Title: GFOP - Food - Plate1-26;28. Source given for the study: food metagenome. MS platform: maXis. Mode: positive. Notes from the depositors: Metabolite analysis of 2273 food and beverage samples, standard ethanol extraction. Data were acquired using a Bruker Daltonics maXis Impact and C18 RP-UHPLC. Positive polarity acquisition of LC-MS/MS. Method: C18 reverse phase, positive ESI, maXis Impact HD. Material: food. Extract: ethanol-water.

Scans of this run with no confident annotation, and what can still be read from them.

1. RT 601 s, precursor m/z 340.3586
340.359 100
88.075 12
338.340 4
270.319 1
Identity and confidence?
Composition C22H46NO+; not identified further. This scan alone may not settle the call.

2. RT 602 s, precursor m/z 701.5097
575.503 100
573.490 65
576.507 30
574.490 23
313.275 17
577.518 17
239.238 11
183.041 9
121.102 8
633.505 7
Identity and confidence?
Tentatively 1-palmitoyl-2-linoleoyl-glycero-3-phosphoethanol, CCCCCC=CCC=CCCCCCCCC(=O)OC(COC(=O)CCCCCCCCCCCCCCC)COP(=O)(O)OCC or a related isomer (C39H73O8P, [M+H]+). Class: Glycerophospholipids. (p = 0.54).
Ranked candidates for C39H73O8P [M+H]+: 1-palmitoyl-2-linoleoyl-glycero-3-phosphoethanol, CCCCCC=CCC=CCCCCCCCC(=O)OC(COC(=O)CCCCCCCCCCCCCCC)COP(=O)(O)OCC, p=0.54; CCCCCC=CCC=CCCCCCCCC(=O)OCC(COP(=O)(O)OCC)OC(=O)CCCCCCCCCCCCCCC, p=0.13; CCCCCC=CCC=CCCCCCCCC(=O)OC(COC(=O)C(C)CCCCCCCCCCCCC)COP(=O)(O)OCC, p=0.03; other, p=0.30
Fragment ions: 121.102 = C9H13+; 183.041 = C5H12O5P+; 573.490 = C37H65O4+ (loss of C2H9O4P); 575.503 = C37H67O4+ (loss of C2H7O4P); 577.518 = C37H69O4+ (loss of C2H5O4P)

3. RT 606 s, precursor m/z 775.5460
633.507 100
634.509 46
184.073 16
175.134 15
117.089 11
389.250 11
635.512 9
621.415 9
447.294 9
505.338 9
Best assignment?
Tentative composition C42H80O10P+. This scan alone may not settle the call. (p = 0.73).
Fragment ions: 175.134 = C9H19O3+; 184.073 = C9H12O4+•; 621.415 = C32H62O9P+ (loss of C10H18O); 633.507 = C39H69O6+ (loss of C3H11O4P)

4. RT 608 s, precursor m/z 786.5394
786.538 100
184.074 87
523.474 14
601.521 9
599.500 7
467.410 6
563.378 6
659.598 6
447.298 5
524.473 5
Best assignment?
Ion C46H77NO7P+, likely [M+H]+ of C46H76NO7P; structure open. This scan alone may not settle the call. (p = 0.70).
Fragment ions: 184.074 = C5H15NO4P+; 467.410 = C29H55O4+; 599.500 = C39H67O4+ (loss of C7H10NO3P); 786.538 = precursor

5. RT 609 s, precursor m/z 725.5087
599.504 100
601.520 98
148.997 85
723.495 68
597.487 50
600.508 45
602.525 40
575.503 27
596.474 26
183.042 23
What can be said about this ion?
Composition C39H75NaO8P+; not identified further.

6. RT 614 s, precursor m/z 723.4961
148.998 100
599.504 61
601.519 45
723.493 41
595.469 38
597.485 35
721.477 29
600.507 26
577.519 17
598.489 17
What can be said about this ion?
Tentatively CCCCCC=CCC=CCCCCCCCC(=O)OCC(COP(=O)(O)OCC)OC(=O)CCCCCCCCCCCCCCC or a related isomer (C39H73O8P, [M+Na]+). Class: Glycerophospholipids. This ion alone may not settle the call. (p = 0.52).
Fragment ions: 148.998 = C2H7NaO4P+; 723.493 = precursor

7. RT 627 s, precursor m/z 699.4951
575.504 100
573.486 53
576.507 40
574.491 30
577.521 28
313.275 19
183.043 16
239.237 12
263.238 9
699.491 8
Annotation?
Tentative composition C39H72O8P+. This ion alone may not settle the call. (p = 0.68).
Fragment ions: 183.043 = C12H7O2+; 239.237 = C16H31O+; 573.486 = C37H65O4+ (loss of C2H7O4P); 575.504 = C37H67O4+ (loss of C2H5O4P); 577.521 = C37H69O4+ (loss of C2H3O4P); 699.491 = precursor

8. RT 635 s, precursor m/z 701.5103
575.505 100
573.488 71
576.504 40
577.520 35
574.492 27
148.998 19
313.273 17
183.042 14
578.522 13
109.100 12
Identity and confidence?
Tentatively 1-palmitoyl-2-linoleoyl-glycero-3-phosphoethanol, CCCCCC=CCC=CCCCCCCCC(=O)OC(COC(=O)CCCCCCCCCCCCCCC)COP(=O)(O)OCC or a related isomer (C39H73O8P, [M+H]+). Class: Glycerophospholipids. (p = 0.54).
Ranked candidates for C39H73O8P [M+H]+: 1-palmitoyl-2-linoleoyl-glycero-3-phosphoethanol, CCCCCC=CCC=CCCCCCCCC(=O)OC(COC(=O)CCCCCCCCCCCCCCC)COP(=O)(O)OCC, p=0.54; CCCCCC=CCC=CCCCCCCCC(=O)OCC(COP(=O)(O)OCC)OC(=O)CCCCCCCCCCCCCCC, p=0.13; CCCCCC=CCC=CCCCCCCCC(=O)OC(COC(=O)C(C)CCCCCCCCCCCCC)COP(=O)(O)OCC, p=0.03; other, p=0.30
Fragment ions: 109.100 = C8H13+; 183.042 = C5H12O5P+; 313.273 = C19H37O3+; 573.488 = C37H65O4+ (loss of C2H9O4P); 575.505 = C37H67O4+ (loss of C2H7O4P); 577.520 = C37H69O4+ (loss of C2H5O4P)

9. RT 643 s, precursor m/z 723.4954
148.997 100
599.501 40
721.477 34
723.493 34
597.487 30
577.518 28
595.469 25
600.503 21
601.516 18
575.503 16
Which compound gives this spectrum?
Ion C41H72O8P+, likely [M+H]+ of C41H71O8P; structure open. This scan alone may not settle the call. (p = 0.86).
Ranked candidates for C41H71O8P [M+H]+: CCC=CCC=CCC=CCCCCCCCC(=O)OC(COC(=O)CCCCCCCC=CCC=CCCCCC)COP(=O)(O)OCC, p=0.30; other, p=0.70
Fragment ions: 575.503 = C37H67O4+ (loss of C4H5O4P); 577.518 = C37H69O4+ (loss of C4H3O4P); 599.501 = C39H67O4+ (loss of C2H5O4P); 601.516 = C39H69O4+ (loss of C2H3O4P); 723.493 = precursor

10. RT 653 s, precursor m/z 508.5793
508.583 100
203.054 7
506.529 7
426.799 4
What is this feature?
Tentative composition C35H74N+. This scan alone may not settle the call.

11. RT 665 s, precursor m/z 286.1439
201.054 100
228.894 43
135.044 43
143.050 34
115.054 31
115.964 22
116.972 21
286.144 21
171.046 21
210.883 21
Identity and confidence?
Composition C17H20NO3+; not identified further.

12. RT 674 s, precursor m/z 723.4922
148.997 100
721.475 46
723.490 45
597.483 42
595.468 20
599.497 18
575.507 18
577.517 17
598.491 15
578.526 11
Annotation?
Tentatively 1-palmitoyl-2-linoleoyl-glycero-3-phosphoethanol, CCCCCC=CCC=CCCCCCCCC(=O)OC(COC(=O)CCCCCCCCCCCCCCC)COP(=O)(O)OCC or a related isomer (C39H73O8P, [M+Na]+). This scan alone may not settle the call. (p = 0.56).
Ranked candidates for C39H73O8P [M+Na]+: 1-palmitoyl-2-linoleoyl-glycero-3-phosphoethanol, CCCCCC=CCC=CCCCCCCCC(=O)OC(COC(=O)CCCCCCCCCCCCCCC)COP(=O)(O)OCC, p=0.56; CCCCCC=CCC=CCCCCCCCC(=O)OC(COC(=O)C(C)CCCCCCCCCCCCC)COP(=O)(O)OCC, p=0.05; CCCC=CCC=CCCCCCCCC(=O)OC(COC(=O)CCCCCCCCCCCCCCCCC)COP(=O)(O)OCC, p=0.03; other, p=0.36
Fragment ions: 148.997 = C2H7NaO4P+; 598.491 = C37H67NaO4+•; 723.490 = precursor

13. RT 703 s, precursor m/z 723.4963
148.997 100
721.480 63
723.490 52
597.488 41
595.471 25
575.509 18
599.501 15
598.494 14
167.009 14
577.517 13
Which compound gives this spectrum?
Tentatively CCCCCC=CCC=CCCCCCCCC(=O)OCC(COP(=O)(O)OCC)OC(=O)CCCCCCCCCCCCCCC or a related isomer (C39H73O8P, [M+Na]+). Class: Glycerophospholipids. (p = 0.52).
Ranked candidates for C39H73O8P [M+Na]+: 1-palmitoyl-2-linoleoyl-glycero-3-phosphoethanol, CCCCCC=CCC=CCCCCCCCC(=O)OC(COC(=O)CCCCCCCCCCCCCCC)COP(=O)(O)OCC, p=0.30; CCCCCC=CCC=CCCCCCCCC(=O)OCC(COP(=O)(O)OCC)OC(=O)CCCCCCCCCCCCCCC, p=0.20; CCCCCC=CCC=CCCCCCCCC(=O)OC(COC(=O)C(C)CCCCCCCCCCCCC)COP(=O)(O)OCC, p=0.04; other, p=0.46
Fragment ions: 148.997 = C2H7NaO4P+; 598.494 = C37H67NaO4+•; 599.501 = C37H68NaO4+ (loss of C2H5O4P); 723.490 = precursor

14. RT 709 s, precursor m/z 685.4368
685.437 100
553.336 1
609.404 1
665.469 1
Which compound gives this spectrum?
Tentative composition C42H63NaO4P+. This ion alone may not settle the call.

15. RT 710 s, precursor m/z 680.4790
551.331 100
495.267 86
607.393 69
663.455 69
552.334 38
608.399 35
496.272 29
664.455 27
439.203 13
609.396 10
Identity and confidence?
Tentative composition C42H67NO4P+. Class: Organic phosphoric acids and derivatives. (p = 0.86).
Fragment ions: 439.203 = C26H32O4P+; 495.267 = C30H40O4P+ (loss of C12H27N); 607.393 = C38H56O4P+ (loss of C4H11N); 608.399 = C38H57O4P+•; 663.455 = C42H64O4P+ (loss of NH3)
